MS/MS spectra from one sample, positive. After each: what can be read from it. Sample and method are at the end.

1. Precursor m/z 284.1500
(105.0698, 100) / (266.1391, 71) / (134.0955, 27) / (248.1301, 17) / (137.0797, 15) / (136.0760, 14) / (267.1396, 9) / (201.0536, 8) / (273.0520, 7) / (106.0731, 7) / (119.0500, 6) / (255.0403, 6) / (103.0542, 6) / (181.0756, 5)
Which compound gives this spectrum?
Mass differences fit H2O to 266.1391. C14H22NO5+; most likely C14H21NO5 as [M+H]+. No structure assigned. A better scan would help confirm this. (p = 0.92). Elutes at 0.9 min.

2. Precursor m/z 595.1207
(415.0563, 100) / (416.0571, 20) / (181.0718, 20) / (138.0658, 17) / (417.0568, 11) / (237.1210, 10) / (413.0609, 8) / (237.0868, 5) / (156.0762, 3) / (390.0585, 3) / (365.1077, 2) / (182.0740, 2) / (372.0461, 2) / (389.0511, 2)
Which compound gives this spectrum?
Mass differences fit C6H12O6 to 415.0563. By mass alone: 138.0658 C6H8N3O+. Elutes at 1.0 min.

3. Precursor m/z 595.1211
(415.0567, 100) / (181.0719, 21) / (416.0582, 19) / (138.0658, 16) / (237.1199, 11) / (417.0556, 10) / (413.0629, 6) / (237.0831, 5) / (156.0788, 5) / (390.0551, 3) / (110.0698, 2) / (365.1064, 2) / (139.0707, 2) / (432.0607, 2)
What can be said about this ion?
Mass differences fit C6H12O6 to 415.0567. By mass alone: 138.0658 C6H8N3O+. Elutes at 1.0 min.

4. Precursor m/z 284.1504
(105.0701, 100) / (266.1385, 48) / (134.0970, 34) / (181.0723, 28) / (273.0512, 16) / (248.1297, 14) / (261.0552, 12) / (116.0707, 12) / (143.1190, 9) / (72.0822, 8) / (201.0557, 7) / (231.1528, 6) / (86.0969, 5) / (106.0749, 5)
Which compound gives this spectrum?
Mass differences fit H2O to 266.1385, 2 H2O to 248.1297. C14H22NO5+; most likely C14H21NO5 as [M+H]+. No structure assigned. A better scan would help confirm this. (p = 0.92). Elutes at 1.0 min.
Candidates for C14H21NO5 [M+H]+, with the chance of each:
0.13 3,4,5,6-tetrahydroxy-2-(2-phenylethylamino)hexanal, O=CC(NCCc1ccccc1)C(O)C(O)C(O)CO
0.05 OCC1OC(O)(CNCCc2ccccc2)C(O)C1O (in silico)
0.05 OC1COC(O)(CNCCc2ccccc2)C(O)C1O (in silico)
0.03 OCC1(O)OC(CNCCc2ccccc2)C(O)C1O
0.74 something else

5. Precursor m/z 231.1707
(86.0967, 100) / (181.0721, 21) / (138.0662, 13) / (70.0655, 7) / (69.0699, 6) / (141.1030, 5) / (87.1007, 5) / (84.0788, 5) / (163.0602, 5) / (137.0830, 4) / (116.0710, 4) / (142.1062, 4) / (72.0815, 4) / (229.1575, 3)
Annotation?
Fragment formulas: 141.1030 C7H13N2O+, 86.0967 C5H12N+, 70.0655 C4H8N+, 69.0699 C5H9+. Tentatively H-Ile-Val-OH, CCC(C)C(N)C(=O)NC(C(=O)O)C(C)C or a related isomer (C11H22N2O3, [M+H]+). Likely class: Carboxylic acids and derivatives. (p = 0.56). Elutes at 1.0 min.
Candidates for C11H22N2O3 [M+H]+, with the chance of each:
0.11 H-Ile-Val-OH, CCC(C)C(N)C(=O)NC(C(=O)O)C(C)C
0.09 Leucylvaline, CC(C)CC(N)C(=O)NC(C(=O)O)C(C)C
0.80 something else

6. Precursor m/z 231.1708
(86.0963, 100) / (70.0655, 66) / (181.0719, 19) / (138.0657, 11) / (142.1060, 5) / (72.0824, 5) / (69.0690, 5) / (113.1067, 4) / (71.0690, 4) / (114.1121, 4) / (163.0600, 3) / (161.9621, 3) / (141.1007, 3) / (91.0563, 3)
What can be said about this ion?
Tentatively H-Ile-Val-OH, CCC(C)C(N)C(=O)NC(C(=O)O)C(C)C or a related isomer (C11H22N2O3, [M+H]+). Likely class: Carboxylic acids and derivatives. A better scan would help confirm this. (p = 0.55). Elutes at 1.1 min.
Candidates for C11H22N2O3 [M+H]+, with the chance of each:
0.10 H-Ile-Val-OH, CCC(C)C(N)C(=O)NC(C(=O)O)C(C)C
0.08 Leucylvaline, CC(C)CC(N)C(=O)NC(C(=O)O)C(C)C
0.82 something else

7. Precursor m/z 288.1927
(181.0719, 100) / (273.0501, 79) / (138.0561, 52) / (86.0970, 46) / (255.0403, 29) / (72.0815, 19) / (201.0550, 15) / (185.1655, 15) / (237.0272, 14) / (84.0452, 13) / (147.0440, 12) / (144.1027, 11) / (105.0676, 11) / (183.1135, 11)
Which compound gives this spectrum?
By mass alone: 86.0970 C5H12N+. Elutes at 1.1 min.

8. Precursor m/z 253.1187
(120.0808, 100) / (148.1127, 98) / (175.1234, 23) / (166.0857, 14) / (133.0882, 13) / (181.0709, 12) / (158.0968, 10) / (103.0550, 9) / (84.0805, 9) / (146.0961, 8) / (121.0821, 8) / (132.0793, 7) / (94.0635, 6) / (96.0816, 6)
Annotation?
Fragment formulas: 175.1234 C11H15N2+, 166.0857 C9H12NO2+, 158.0968 C11H12N+, 148.1127 C10H14N+, 120.0808 C8H10N+, 103.0550 C8H7+. Tentatively Ser-phe, NC(CO)C(=O)NC(Cc1ccccc1)C(=O)O or a related isomer (C12H16N2O4, [M+H]+). Likely class: Carboxylic acids and derivatives. (p = 0.64). Elutes at 1.1 min.
Candidates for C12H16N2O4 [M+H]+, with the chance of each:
0.38 Ser-phe, NC(CO)C(=O)NC(Cc1ccccc1)C(=O)O
0.03 H-Phe-Ser-OH, NC(Cc1ccccc1)C(=O)NC(CO)C(=O)O
0.59 something else

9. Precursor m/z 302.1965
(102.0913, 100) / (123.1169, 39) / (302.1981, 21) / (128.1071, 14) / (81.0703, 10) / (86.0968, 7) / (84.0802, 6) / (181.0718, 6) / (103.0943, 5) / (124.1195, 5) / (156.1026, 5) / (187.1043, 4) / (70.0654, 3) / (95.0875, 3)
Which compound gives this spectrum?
Fragments: 128.1071 C7H14NO+, 123.1169 C9H15+, 102.0913 C5H12NO+, 81.0703 C6H9+. Tentatively CC1(C)CC(OC(=O)CCC(=O)O)CC(C)(C)N1CCO (C15H27NO5, [M+H]+). (p = 0.64). Elutes at 1.1 min.
Candidates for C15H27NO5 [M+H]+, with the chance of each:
0.64 CC1(C)CC(OC(=O)CCC(=O)O)CC(C)(C)N1CCO
0.05 CC1(C)CC(O)CC(C)(C)N1CCOC(=O)CCC(=O)O
0.04 CCON1C(C)(C)CC(OC(=O)CCC(=O)O)CC1(C)C
0.03 CC(O)N1C(C)(C)CC(OC(=O)CCC(=O)O)CC1(C)C
0.24 something else

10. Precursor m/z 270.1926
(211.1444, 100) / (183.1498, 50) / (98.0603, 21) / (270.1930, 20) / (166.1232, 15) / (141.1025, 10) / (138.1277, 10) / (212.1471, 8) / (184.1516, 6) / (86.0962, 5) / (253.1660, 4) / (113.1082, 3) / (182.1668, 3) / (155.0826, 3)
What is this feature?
Main product ions: 211.1444 C11H19N2O2+, 183.1498 C10H19N2O+, 166.1232 C10H16NO+, 141.1025 C7H13N2O+, 138.1277 C9H16N+, 98.0603 C5H8NO+. Tentatively cyclo(L-Leu-Arg), CC(C)CC1NC(=O)C(CCCNC(=N)N)NC1=O or a related isomer (C12H23N5O2, [M+H]+). Likely class: Carboxylic acids and derivatives. (p = 0.52). Elutes at 1.1 min.
Candidates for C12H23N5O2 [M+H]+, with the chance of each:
0.38 cyclo(L-Leu-Arg), CC(C)CC1NC(=O)C(CCCNC(=N)N)NC1=O
0.07 CCC(C)C1NC(=O)C(CCCNC(=N)N)NC1=O (in silico)
0.55 something else

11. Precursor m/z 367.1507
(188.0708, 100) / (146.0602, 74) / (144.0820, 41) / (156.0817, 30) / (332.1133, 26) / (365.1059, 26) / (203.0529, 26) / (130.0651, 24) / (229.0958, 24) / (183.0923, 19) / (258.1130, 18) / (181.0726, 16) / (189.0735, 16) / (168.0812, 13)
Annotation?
Mass differences fit H2O + NH3 to 332.1133. Peaks explained: 188.0708 C11H10NO2+, 146.0602 C9H8NO+. Tentatively 1-beta-D-Glucopyranosyl-L-tryptophan, NC(Cc1cn(C2OC(CO)C(O)C(O)C2O)c2ccccc12)C(=O)O (C17H22N2O7, [M+H]+). Likely class: Nucleoside and nucleotide analogues. (p = 0.60). Elutes at 1.2 min.
Candidates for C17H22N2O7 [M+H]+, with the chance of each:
0.60 1-beta-D-Glucopyranosyl-L-tryptophan, NC(Cc1cn(C2OC(CO)C(O)C(O)C2O)c2ccccc12)C(=O)O
0.09 Tryptophan 2-C-mannoside, NC(Cc1c(C2OC(CO)C(O)C(O)C2O)[nH]c2ccccc12)C(=O)O
0.31 something else

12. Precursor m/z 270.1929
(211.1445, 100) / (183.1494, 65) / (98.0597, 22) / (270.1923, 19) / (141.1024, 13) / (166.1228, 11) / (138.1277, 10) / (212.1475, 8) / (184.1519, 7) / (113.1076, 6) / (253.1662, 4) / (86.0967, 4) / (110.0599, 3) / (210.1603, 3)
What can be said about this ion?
Tentatively cyclo(L-Leu-Arg), CC(C)CC1NC(=O)C(CCCNC(=N)N)NC1=O or a related isomer (C12H23N5O2, [M+H]+). (p = 0.52). Elutes at 1.2 min.
Candidates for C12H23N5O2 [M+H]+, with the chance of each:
0.38 cyclo(L-Leu-Arg), CC(C)CC1NC(=O)C(CCCNC(=N)N)NC1=O
0.07 CCC(C)C1NC(=O)C(CCCNC(=N)N)NC1=O (in silico)
0.55 something else

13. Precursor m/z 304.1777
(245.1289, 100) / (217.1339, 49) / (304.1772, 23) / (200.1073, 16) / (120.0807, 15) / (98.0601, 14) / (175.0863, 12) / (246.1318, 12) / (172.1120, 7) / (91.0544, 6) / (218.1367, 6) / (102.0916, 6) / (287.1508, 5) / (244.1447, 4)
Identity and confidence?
Tentatively N=C(N)NCCCC1NC(=O)C(Cc2ccccc2)NC1=O or a related isomer (C15H21N5O2, [M+H]+). Likely class: Carboxylic acids and derivatives. (p = 0.53). Elutes at 1.3 min.
Candidates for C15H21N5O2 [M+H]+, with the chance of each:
0.53 N=C(N)NCCCC1NC(=O)C(Cc2ccccc2)NC1=O
0.47 something else

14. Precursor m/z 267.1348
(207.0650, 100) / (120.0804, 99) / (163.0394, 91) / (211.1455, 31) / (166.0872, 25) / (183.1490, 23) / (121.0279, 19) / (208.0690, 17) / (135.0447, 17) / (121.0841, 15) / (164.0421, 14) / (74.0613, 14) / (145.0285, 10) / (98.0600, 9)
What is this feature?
Fragment formulas: 207.0650 C11H11O4+, 183.1490 C10H19N2O+, 166.0872 C9H12NO2+, 163.0394 C9H7O3+, 121.0279 C7H5O2+, 120.0804 C8H10N+. Tentatively H-Thr-Phe-OH, CC(O)C(N)C(=O)NC(Cc1ccccc1)C(=O)O or a related isomer (C13H18N2O4, [M+H]+). Likely class: Carboxylic acids and derivatives. (p = 0.51). Elutes at 1.3 min.
Candidates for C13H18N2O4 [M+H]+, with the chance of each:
0.51 H-Thr-Phe-OH, CC(O)C(N)C(=O)NC(Cc1ccccc1)C(=O)O
0.49 something else

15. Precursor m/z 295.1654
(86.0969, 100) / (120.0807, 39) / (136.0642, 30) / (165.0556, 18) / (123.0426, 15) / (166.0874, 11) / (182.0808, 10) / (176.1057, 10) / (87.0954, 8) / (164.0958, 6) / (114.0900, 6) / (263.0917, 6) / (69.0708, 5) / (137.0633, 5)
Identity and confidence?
Tentatively H-Leu-Tyr-OH, CC(C)CC(N)C(=O)NC(Cc1ccc(O)cc1)C(=O)O or a related isomer (C15H22N2O4, [M+H]+). Likely class: Carboxylic acids and derivatives. A better scan would help confirm this. (p = 0.53). Elutes at 1.4 min.
Candidates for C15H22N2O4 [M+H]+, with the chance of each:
0.53 H-Leu-Tyr-OH, CC(C)CC(N)C(=O)NC(Cc1ccc(O)cc1)C(=O)O
0.08 Ile-Tyr, CCC(C)C(N)C(=O)NC(Cc1ccc(O)cc1)C(=O)O
0.39 something else

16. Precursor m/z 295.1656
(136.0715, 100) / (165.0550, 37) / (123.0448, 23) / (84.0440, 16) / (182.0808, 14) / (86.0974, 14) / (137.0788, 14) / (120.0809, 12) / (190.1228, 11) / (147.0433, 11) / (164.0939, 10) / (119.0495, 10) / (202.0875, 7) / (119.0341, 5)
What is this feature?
Main product ions: 165.0550 C9H9O3+, 123.0448 C7H7O2+, 84.0440 C4H6NO+. C15H23N2O4+; most likely C15H22N2O4 as [M+H]+. No structure assigned. Likely class: Carboxylic acids and derivatives. (p = 0.96). Elutes at 1.6 min.

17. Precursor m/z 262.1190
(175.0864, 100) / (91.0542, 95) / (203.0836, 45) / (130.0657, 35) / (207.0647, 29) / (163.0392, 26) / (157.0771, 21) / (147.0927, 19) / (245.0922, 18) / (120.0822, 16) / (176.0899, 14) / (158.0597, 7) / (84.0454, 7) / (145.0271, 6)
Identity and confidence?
Mass differences fit NH3 to 245.0922. Fragment formulas: 175.0864 C10H11N2O+, 130.0657 C9H8N+, 91.0542 C7H7+. C13H16N3O3+; most likely C13H15N3O3 as [M+H]+. No structure assigned. (p = 0.82). Elutes at 1.6 min.
Candidates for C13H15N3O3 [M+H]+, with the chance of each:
0.21 2-[(2S,5S)-5-benzyl-3,6-dioxopiperazin-2-yl]acetamide, NC(=O)CC1NC(=O)C(Cc2ccccc2)NC1=O (in silico)
0.79 something else

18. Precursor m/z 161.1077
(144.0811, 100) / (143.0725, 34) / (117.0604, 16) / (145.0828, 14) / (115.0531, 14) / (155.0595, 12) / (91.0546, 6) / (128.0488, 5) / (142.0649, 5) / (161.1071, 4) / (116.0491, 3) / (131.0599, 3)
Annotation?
Mass differences fit NH3 to 144.0811. Main product ions: 144.0811 C10H10N+, 91.0546 C7H7+. Tentatively Tryptamine, NCCc1c[nH]c2ccccc12 (C10H12N2, [M+H]+). Likely class: Indoles and derivatives. (p = 0.61). Elutes at 1.6 min.
Candidates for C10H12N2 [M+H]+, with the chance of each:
0.61 Tryptamine, NCCc1c[nH]c2ccccc12
0.39 something else

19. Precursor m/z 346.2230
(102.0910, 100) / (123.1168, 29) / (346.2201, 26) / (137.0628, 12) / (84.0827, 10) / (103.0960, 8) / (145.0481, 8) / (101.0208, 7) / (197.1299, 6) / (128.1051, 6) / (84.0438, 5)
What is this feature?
Ion formula probably C17H32NO6+. The call may need more than this one scan. (p = 0.81). Elutes at 1.7 min.
Candidates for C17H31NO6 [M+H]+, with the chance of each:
0.12 CC1(C)CC(O)CC(C)(C)N1CCOC(=O)CCC(=O)OCCO (in silico)
0.04 COC(=O)CC(OCCN1C(C)(C)CC(O)CC1(C)C)C(=O)OC
0.84 something else

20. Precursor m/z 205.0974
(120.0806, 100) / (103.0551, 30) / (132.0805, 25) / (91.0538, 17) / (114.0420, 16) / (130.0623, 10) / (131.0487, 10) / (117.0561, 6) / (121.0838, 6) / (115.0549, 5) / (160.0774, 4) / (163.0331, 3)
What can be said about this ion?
Fragments: 132.0805 C9H10N+, 120.0806 C8H10N+, 103.0551 C8H7+. Tentatively O=C1CNC(=O)C(Cc2ccccc2)N1 or a related isomer (C11H12N2O2, [M+H]+). Likely class: Carboxylic acids and derivatives. (p = 0.55). Elutes at 1.8 min.
Candidates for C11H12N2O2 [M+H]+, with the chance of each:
0.55 O=C1CNC(=O)C(Cc2ccccc2)N1
0.45 something else

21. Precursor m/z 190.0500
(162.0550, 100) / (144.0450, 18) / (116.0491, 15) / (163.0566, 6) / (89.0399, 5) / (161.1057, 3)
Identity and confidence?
Mass differences fit CO to 162.0550, CH2O2 to 144.0450, C2H2O3 to 116.0491. Fragment formulas: 162.0550 C9H8NO2+, 144.0450 C9H6NO+, 116.0491 C8H6N+. Likely Kynurenic acid, O=C(O)c1cc(=O)c2ccccc2[nH]1 (C10H7NO3, [M+H]+). Likely class: Quinolines and derivatives. (p = 0.80). Elutes at 1.8 min.
Candidates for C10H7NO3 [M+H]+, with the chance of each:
0.80 Kynurenic acid, O=C(O)c1cc(=O)c2ccccc2[nH]1
0.05 8-hydroxy-2-quinolinecarboxylic acid, O=C(O)c1ccc2cccc(O)c2n1
0.15 something else

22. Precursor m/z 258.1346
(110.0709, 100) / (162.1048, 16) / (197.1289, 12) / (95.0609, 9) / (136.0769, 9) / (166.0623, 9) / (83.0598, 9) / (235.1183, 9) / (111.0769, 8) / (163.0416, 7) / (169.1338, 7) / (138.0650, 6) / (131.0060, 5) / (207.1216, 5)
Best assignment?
By mass alone: 110.0709 C5H8N3+, 95.0609 C5H7N2+. Elutes at 1.8 min.

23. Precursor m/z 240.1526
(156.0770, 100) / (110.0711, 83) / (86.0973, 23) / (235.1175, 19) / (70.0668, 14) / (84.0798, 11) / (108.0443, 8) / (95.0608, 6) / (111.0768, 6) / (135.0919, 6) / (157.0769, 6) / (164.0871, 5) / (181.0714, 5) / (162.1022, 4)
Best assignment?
By mass alone: 135.0919 C8H11N2+, 110.0711 C5H8N3+, 95.0608 C5H7N2+. Elutes at 1.9 min.

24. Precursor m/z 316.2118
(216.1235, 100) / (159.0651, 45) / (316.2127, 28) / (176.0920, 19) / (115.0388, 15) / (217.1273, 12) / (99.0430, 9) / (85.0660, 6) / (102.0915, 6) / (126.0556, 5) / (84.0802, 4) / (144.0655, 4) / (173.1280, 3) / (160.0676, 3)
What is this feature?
Fragment formulas: 216.1235 C10H18NO4+, 176.0920 C7H14NO4+, 159.0651 C7H11O4+, 115.0388 C5H7O3+. Tentatively COC(=O)CCC(=O)OCCN1C(C)(C)CC(O)CC1(C)C (C16H29NO5, [M+H]+). (p = 0.64). Elutes at 2.0 min.
Candidates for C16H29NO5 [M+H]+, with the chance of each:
0.64 COC(=O)CCC(=O)OCCN1C(C)(C)CC(O)CC1(C)C
0.06 C=C(CC(=O)OC)OOCCN1C(C)(C)CC(O)CC1(C)C
0.03 COC(=O)CCC(=O)OCCN1C(C)(C)CCC(O)C1(C)C
0.27 something else

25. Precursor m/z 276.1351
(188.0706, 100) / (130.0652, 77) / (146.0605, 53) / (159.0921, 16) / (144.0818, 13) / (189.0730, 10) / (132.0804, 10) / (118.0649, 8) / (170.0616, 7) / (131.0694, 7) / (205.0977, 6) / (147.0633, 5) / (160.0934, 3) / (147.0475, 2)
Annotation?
Peaks explained: 188.0706 C11H10NO2+, 146.0605 C9H8NO+, 130.0652 C9H8N+. [M+H]+ of C14H17N3O3; probably Alanyl-tryptophan, CC(N)C(=O)NC(Cc1c[nH]c2ccccc12)C(=O)O or a near isomer. Likely class: Carboxylic acids and derivatives. (p = 0.70). Elutes at 2.0 min.
Candidates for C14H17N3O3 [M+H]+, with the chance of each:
0.70 Alanyl-tryptophan, CC(N)C(=O)NC(Cc1c[nH]c2ccccc12)C(=O)O
0.30 something else

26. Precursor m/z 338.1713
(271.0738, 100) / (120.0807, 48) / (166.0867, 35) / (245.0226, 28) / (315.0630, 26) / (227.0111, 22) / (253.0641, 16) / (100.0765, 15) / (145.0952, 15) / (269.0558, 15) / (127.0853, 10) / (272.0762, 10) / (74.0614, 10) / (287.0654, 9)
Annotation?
Main product ions: 166.0867 C9H12NO2+, 120.0807 C8H10N+. C16H24N3O5+; most likely C16H23N3O5 as [M+H]+. No structure assigned. Much of the strong signal is not assigned to this ion. Elutes at 2.1 min.

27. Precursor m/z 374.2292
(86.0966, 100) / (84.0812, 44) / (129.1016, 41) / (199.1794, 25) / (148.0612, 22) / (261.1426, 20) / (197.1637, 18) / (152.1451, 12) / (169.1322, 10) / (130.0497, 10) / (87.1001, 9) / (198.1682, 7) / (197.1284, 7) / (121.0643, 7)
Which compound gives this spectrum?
Main product ions: 129.1016 C6H13N2O+, 86.0966 C5H12N+, 84.0812 C5H10N+. Tentatively Ile-Ile-Glu, CCC(C)C(N)C(=O)NC(C(=O)NC(CCC(=O)O)C(=O)O)C(C)CC or a related isomer (C17H31N3O6, [M+H]+). (p = 0.51). Elutes at 2.2 min.
Candidates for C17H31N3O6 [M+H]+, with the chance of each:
0.16 Ile-Ile-Glu, CCC(C)C(N)C(=O)NC(C(=O)NC(CCC(=O)O)C(=O)O)C(C)CC
0.10 Leu-Leu-Glu, CC(C)CC(N)C(=O)NC(CC(C)C)C(=O)NC(CCC(=O)O)C(=O)O
0.07 Ile-Leu-Glu, CCC(C)C(N)C(=O)NC(CC(C)C)C(=O)NC(CCC(=O)O)C(=O)O
0.05 Leu-Ile-Glu, CCC(C)C(NC(=O)C(N)CC(C)C)C(=O)NC(CCC(=O)O)C(=O)O
0.62 something else

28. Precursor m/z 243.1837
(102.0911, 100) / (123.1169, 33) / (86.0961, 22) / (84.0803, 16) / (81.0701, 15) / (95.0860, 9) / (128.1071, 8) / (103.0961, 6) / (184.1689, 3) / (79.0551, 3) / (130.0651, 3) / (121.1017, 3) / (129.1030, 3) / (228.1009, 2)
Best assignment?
By mass alone: 123.1169 C9H15+, 95.0860 C7H11+, 86.0961 C5H12N+, 84.0803 C5H10N+, 81.0701 C6H9+. Elutes at 2.2 min.

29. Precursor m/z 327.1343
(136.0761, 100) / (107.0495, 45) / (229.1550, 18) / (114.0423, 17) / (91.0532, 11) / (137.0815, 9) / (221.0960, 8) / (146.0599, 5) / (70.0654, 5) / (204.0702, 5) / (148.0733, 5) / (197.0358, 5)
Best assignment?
Peaks explained: 221.0960 C16H13O+, 136.0761 C8H10NO+, 107.0495 C7H7O+. [M+H]+ of C18H18N2O4; probably O=C1NC(Cc2ccc(O)cc2)C(=O)NC1Cc1ccc(O)cc1 or a near isomer. Likely class: Carboxylic acids and derivatives. (p = 0.75). Elutes at 2.3 min.
Candidates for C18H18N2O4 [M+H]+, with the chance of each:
0.75 O=C1NC(Cc2ccc(O)cc2)C(=O)NC1Cc1ccc(O)cc1
0.25 something else

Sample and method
Source given for the study: food metagenome
Acquired on: maXis
Preparation in this study: Foods extracted in ethanol; C18 reversed-phase UHPLC on a Bruker maXis Impact, positive polarity LC-MS/MS.
Run details: dose: 1x dilution; material: food; extract: ethanol; method: C18 RP-UHPLC, positive mode, maXis Impact
Project: FOOD Project - Plate 1
MassIVE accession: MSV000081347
